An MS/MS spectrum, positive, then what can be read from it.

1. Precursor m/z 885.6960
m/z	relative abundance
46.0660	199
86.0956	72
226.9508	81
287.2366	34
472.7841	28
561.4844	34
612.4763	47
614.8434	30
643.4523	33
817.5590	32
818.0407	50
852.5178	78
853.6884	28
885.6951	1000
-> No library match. No confident formula. Fragments with one fitting formula: 86.0956 C5H12N+, 46.0660 C2H8N+.

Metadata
Species: Homo sapiens
Acquired on: 6545 Q-TOF LC/MS
Data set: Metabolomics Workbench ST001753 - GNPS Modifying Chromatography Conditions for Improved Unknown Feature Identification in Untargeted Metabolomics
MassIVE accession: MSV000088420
